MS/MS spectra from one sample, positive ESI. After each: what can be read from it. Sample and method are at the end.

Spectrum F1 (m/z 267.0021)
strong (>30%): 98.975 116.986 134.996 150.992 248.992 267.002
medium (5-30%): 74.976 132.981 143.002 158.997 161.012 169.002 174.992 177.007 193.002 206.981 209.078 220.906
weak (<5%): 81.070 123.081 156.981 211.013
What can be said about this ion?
Reads as metal adduct ion. (p = 0.85). tR 8.5 min.

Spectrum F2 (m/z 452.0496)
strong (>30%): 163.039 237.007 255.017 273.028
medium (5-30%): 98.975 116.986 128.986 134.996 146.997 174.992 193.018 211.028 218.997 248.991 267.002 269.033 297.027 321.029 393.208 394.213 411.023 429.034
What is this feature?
Reads as metal adduct ion. (p = 0.87). tR 8.5 min.

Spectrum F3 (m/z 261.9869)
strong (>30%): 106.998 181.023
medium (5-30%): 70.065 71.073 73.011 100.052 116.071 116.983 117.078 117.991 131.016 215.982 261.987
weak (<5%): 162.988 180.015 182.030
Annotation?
Unassigned. tR 11.2 min.

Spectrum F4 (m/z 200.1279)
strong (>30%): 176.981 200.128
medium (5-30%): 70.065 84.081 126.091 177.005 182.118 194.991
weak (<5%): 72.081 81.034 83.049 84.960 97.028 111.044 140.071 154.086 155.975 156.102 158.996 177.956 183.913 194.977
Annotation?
Composition C10H18NO3+; not identified further. tR 1.4 min.

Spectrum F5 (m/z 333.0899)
strong (>30%): 75.027 [C3H7S+] 87.026 [C4H7S+] 91.054 [C7H7+] 118.065 [C8H8N+] 146.060 [C9H8NO+] 173.071 [C10H9N2O+] 201.066 [C11H9N2O2+] 213.066 [C12H9N2O2+] 259.071 [C13H11N2O4+ loss of C3H6S] 333.089 [C16H17N2O4S+ precursor]
medium (5-30%): 70.065 [C4H8N+] 114.037 [C5H8NS+] 115.021 [C5H7OS+] 130.065 [C9H8N+] 133.032 [C5H9O2S+] 145.076 [C9H9N2+] 157.076 [C10H9N2+] 158.060 [C10H8NO+] 160.043 [C6H10NO2S+] 185.071 [C11H9N2O+] 241.061 [C13H9N2O3+ loss of C3H8OS] 287.084 [C15H15N2O2S+ loss of CH2O2]
Annotation?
Best ion formula, uncertain: C16H17N2O4S+. (p = 0.69). tR 10.4 min.

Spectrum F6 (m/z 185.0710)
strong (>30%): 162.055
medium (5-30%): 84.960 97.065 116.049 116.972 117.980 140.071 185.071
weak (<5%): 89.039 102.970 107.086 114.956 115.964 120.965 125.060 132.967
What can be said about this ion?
Low-mass fragments fit 116.049 C8H6N+. tR 9.3 min.

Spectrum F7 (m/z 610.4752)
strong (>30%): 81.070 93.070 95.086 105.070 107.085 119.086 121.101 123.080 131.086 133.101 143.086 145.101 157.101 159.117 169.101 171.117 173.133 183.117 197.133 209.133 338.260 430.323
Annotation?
Low-mass fragments fit 173.133 C13H17+, 171.117 C13H15+, 169.101 C13H13+, 159.117 C12H15+, 157.101 C12H13+, 145.101 C11H13+, 143.086 C11H11+, 133.101 C10H13+, 131.086 C10H11+, 123.080 C8H11O+, 121.101 C9H13+, 119.086 C9H11+, 107.085 C8H11+, 105.070 C8H9+, 95.086 C7H11+, 93.070 C7H9+, 81.070 C6H9+. tR 14.0 min.

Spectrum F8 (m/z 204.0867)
strong (>30%): 84.044 [C4H6NO+] 96.044 [C5H6NO+] 97.028 [C5H5O2+] 114.055 [C5H8NO2+ loss of C3H6O3] 126.055 [C6H8NO2+ loss of C2H6O3] 138.055 [C7H8NO2+ loss of CH6O3] 144.066 [C6H10NO3+ loss of C2H4O2] 204.086 [C8H14NO5+ precursor]
medium (5-30%): 81.034 [C5H5O+] 85.028 [C4H5O2+] 98.060 [C5H8NO+] 99.044 [C5H7O2+] 109.028 [C6H5O2+ loss of C2H9NO3] 110.060 [C6H8NO+ loss of C2H6O4] 127.039 [C6H7O3+ loss of C2H7NO2] 163.039 168.066 [C8H10NO3+ loss of 2 H2O] 186.076 [C8H12NO4+ loss of H2O]
weak (<5%): 136.061 145.050 156.066 181.011
Annotation?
[M+H-H2O]+ of C8H15NO6; probably N-acetylglucosamine, CC(=O)NC1C(O)OC(CO)C(O)C1O or a near isomer. (p = 0.75). tR 8.3 min.
Chance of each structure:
0.38 N-acetylglucosamine, CC(=O)NC1C(O)OC(CO)C(O)C1O as [M+H-H2O]+
0.08 N-Acetyl-D-Mannosamine, CC(=O)NC(C=O)C(O)C(O)C(O)CO as [M+H-H2O]+
0.05 CC1=NC2C(O1)OC(CO)C(O)C2O as [M+H]+
0.03 CC(=O)NC1C(O)C(O)OC(CO)C1O as [M+H-H2O]+
0.46 not listed

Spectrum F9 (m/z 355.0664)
strong (>30%): 163.039 [C9H7O3+]
medium (5-30%): 114.037 135.044 [C8H7O2+] 145.028 [C9H5O2+] 160.043
weak (<5%): 106.065 117.034 [C8H5O+] 355.067 [C15H15O10+ precursor]
What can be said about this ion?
Likely formula C15H14O10 ([M+H]+, ion C15H15O10+). (p = 0.71). tR 8.7 min.
Chance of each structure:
0.08 O=C(C=Cc1ccc(O)c(O)c1)OC1C(O)C(=O)OC1C(O)C(=O)O as [M+H]+
0.06 2-O-caffeoylglucaric acid, O=C(C=Cc1ccc(O)c(O)c1)OC(C(=O)O)C(O)C(O)C(O)C(=O)O as [M+H-H2O]+
0.05 2-caffeoylisocitric acid, O=C(O)CC(C(=O)O)C(OC(=O)C=Cc1ccc(O)c(O)c1)C(=O)O as [M+H]+
0.04 O=C(O)CC(CC(=O)O)(OC(=O)C=Cc1ccc(O)c(O)c1)C(=O)O as [M+H]+
0.77 not listed

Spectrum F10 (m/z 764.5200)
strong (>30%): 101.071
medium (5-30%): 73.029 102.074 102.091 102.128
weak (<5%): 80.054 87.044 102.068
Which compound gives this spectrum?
Low-mass fragments fit 102.128 C6H16N+, 102.091 C5H12NO+, 101.071 C4H9N2O+, 73.029 C3H5O2+. tR 14.6 min.

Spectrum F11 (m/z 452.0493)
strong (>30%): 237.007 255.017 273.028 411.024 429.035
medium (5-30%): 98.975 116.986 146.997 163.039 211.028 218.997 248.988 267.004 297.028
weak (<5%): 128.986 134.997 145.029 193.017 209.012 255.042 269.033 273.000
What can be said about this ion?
Reads as metal adduct ion. (p = 0.87). tR 8.1 min.

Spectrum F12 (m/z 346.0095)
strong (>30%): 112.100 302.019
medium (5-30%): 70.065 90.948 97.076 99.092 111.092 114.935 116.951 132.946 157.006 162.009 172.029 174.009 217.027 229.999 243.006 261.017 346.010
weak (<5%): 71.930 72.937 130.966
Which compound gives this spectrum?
Reads as iron adduct ion (FeC10H14N2O8+). (p = 0.67). tR 8.9 min.

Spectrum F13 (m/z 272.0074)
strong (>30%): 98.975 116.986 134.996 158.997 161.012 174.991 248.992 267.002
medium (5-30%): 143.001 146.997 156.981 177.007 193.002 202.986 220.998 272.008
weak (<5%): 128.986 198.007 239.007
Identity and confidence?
Reads as metal adduct ion. (p = 0.88). tR 8.5 min.

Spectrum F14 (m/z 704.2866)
strong (>30%): 106.065 [C7H8N+]
medium (5-30%): 128.053 [C6H10NS+] 163.086 [C9H11N2O+] 174.058 [C7H12NO2S+] 175.087 [C10H11N2O+] 191.084 [C7H15N2O2S+] 251.118 [C16H15N2O+] 279.114 324.137 381.157 486.213 514.208 704.287 [C35H42N7O7S+ precursor]
weak (<5%): 79.054 147.092 [C9H11N2+] 194.096
Identity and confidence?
Likely formula C35H41N7O7S ([M+H]+, ion C35H42N7O7S+). (p = 0.77). tR 8.8 min.

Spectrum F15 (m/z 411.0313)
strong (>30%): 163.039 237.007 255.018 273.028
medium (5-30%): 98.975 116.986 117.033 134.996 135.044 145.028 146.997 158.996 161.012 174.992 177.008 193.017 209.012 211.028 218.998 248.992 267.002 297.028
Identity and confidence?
Reads as metal adduct ion. (p = 0.57). tR 8.3 min.

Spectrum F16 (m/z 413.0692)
strong (>30%): 233.027 [C6H10NaO8+] 395.059 [C15H16NaO11+ loss of H2O] 413.069 [C15H18NaO12+ precursor]
medium (5-30%): 163.039 [C9H7O3+] 185.021 [C9H6NaO3+] 215.017 [C6H8NaO7+] 259.005
weak (<5%): 70.065 145.028 187.021 [C5H8NaO6+]
What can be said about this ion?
Best ion formula, uncertain: C15H18NaO12+. This ion alone may not settle the call. (p = 0.89). tR 1.2 min.

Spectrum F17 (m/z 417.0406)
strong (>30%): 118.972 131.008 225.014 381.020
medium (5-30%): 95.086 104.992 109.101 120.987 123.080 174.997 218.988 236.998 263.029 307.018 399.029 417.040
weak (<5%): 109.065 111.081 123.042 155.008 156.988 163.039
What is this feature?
Mass differences fit H2O to 399.029, 2 H2O to 381.020. Low-mass fragments fit 123.080 C8H11O+, 109.101 C8H13+, 95.086 C7H11+. tR 13.7 min.

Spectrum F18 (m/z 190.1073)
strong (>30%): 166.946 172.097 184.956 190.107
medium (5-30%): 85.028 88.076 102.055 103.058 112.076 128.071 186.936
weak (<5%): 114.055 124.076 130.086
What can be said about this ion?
Composition C8H16NO4+; not identified further. tR 2.3 min.

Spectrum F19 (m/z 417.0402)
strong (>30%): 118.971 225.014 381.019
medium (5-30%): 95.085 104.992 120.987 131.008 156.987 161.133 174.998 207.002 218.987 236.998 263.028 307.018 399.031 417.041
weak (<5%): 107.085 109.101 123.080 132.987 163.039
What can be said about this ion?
Mass differences fit H2O to 399.031, 2 H2O to 381.019. Low-mass fragments fit 161.133 C12H17+, 95.085 C7H11+. tR 13.1 min.

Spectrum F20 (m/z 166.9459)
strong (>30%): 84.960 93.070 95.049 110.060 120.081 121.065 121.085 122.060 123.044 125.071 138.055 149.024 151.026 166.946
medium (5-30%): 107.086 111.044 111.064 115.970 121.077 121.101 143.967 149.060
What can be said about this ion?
No confident match or formula. tR 4.5 min.

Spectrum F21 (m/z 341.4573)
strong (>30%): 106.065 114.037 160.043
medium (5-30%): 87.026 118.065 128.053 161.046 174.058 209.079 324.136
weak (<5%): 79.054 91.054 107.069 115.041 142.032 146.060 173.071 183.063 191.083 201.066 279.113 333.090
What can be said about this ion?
Low-mass fragments fit 118.065 C8H8N+, 106.065 C7H8N+. tR 10.3 min.

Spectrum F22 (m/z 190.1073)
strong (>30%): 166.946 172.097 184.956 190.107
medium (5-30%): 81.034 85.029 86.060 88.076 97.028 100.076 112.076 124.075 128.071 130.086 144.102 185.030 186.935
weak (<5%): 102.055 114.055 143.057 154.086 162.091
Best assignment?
Composition C8H16NO4+; not identified further. tR 1.1 min.

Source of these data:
MS platform: Q Exactive
Run details: run type: blank; method: Scherzo column, positive ESI, Q Exactive
Study: Tomato Endophyte Positive Mode
